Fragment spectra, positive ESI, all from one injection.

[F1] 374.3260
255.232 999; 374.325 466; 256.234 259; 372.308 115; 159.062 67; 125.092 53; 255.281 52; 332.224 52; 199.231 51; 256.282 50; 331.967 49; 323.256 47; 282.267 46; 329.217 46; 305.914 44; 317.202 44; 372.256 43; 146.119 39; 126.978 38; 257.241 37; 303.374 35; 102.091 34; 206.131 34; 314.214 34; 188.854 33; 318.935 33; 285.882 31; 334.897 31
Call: Tentative composition C21H44NO4+. Estimated probability 0.63. tR 5.7 min.

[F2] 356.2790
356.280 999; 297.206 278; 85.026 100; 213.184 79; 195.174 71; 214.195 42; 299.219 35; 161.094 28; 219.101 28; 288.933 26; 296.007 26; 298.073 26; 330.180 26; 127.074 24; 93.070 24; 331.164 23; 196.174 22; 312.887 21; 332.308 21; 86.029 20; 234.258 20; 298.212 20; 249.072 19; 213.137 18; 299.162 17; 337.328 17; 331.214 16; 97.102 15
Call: Tentative composition C20H38NO4+. This scan alone may not settle the call. Estimated probability 0.87. tR 5.2 min.

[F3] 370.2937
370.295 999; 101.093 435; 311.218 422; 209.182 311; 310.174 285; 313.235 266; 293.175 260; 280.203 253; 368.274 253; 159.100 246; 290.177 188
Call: Tentative composition C21H40NO4+. This scan alone may not settle the call. Some main peaks are unassigned, so the spectrum may be mixed. tR 5.6 min.

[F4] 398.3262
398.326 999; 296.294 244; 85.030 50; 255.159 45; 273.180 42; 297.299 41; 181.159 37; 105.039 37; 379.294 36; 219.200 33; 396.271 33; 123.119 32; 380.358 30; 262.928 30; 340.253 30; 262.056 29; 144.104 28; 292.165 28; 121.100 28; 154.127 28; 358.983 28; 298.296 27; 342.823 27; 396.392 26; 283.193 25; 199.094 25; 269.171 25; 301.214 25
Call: Fragments: 296.294 C19H38NO+, 255.159 C14H23O4+, 181.159 C12H21O+. Tentative composition C23H44NO4+. tR 6.0 min.

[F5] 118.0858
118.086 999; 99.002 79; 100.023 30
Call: Tentative composition C5H12NO2+. tR 4.7 min.

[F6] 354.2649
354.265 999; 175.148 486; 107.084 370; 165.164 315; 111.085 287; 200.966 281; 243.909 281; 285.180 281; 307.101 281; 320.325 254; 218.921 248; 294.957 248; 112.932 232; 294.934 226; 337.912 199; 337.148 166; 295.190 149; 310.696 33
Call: Fragment formulas: 295.190 C17H27O4+, 175.148 C13H19+, 165.164 C12H21+, 107.084 C8H11+. Tentative composition C20H36NO4+. Some main peaks are unassigned, so the spectrum may be mixed. tR 4.9 min.

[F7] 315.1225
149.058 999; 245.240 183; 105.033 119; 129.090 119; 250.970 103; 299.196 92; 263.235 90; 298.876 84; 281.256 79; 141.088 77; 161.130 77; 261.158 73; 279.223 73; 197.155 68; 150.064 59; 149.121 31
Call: [M+H]+ of C18H18O5; best candidate, uncertain: Diethylene glycol dibenzoate, O=C(OCCOCCOC(=O)c1ccccc1)c1ccccc1. Estimated probability 0.56. tR 5.7 min.
Possible structures for C18H18O5 [M+H]+ (probability): Diethylene glycol dibenzoate, O=C(OCCOCCOC(=O)c1ccccc1)c1ccccc1: 0.56; none of these: 0.44

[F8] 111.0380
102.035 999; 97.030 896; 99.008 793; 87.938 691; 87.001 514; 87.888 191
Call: Not annotated. tR 4.8 min.

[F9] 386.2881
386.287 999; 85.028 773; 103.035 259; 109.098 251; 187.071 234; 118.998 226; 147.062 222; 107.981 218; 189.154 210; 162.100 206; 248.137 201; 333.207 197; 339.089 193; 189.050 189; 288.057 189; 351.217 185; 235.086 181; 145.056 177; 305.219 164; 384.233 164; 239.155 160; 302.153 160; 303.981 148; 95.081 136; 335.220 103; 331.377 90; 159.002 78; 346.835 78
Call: Tentative composition C21H40NO5+. This scan alone may not settle the call. Some main peaks are unassigned, so the spectrum may be mixed. tR 4.7 min.

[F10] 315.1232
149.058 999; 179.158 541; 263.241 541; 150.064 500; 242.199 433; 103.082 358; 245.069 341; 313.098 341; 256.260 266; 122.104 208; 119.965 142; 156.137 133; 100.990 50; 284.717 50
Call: Ion formula C18H19O5+; adduct and structure open. This scan alone may not settle the call. Some main peaks are unassigned, so the spectrum may be mixed. tR 5.8 min.

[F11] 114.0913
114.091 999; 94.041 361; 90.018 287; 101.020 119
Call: Ion formula C6H12NO+; adduct and structure open. tR 5.8 min.

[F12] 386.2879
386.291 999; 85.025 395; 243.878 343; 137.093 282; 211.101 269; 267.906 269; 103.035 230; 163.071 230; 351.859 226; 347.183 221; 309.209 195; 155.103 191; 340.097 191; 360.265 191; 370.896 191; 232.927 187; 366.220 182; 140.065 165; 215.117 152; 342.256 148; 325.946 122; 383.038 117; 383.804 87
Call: Tentative composition C21H40NO5+. This scan alone may not settle the call. Some main peaks are unassigned, so the spectrum may be mixed. tR 4.8 min.

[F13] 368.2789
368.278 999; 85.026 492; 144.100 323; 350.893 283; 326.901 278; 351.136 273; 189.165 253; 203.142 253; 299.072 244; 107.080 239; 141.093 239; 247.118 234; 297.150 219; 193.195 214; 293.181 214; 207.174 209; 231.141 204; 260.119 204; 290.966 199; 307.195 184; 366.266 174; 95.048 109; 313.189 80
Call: Peaks explained: 207.174 C14H23O+, 193.195 C14H25+, 189.165 C14H21+, 95.048 C6H7O+. Tentative composition C21H38NO4+. Some main peaks are unassigned, so the spectrum may be mixed. tR 5.1 min.

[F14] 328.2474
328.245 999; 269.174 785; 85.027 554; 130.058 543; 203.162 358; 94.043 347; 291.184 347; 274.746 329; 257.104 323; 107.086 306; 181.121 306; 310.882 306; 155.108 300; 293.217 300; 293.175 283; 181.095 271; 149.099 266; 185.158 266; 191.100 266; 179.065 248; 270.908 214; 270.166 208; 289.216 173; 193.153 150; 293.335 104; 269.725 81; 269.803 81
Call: Tentative composition C18H34NO4+. This scan alone may not settle the call. Some main peaks are unassigned, so the spectrum may be mixed. tR 4.6 min.

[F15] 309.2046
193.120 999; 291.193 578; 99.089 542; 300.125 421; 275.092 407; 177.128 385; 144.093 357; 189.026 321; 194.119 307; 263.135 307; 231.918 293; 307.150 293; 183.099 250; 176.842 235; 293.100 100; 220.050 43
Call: Tentative composition C18H29O4+. This scan alone may not settle the call. Some main peaks are unassigned, so the spectrum may be mixed. tR 6.0 min.

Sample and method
Species: Homo sapiens
Mass spectrometer: maXis
Material: skin swab, Armpit
Treatment: personal products resumed
Time: week 9
Method: C18 positive ESI, maXis Q-TOF
Clinical group: healthy
Study: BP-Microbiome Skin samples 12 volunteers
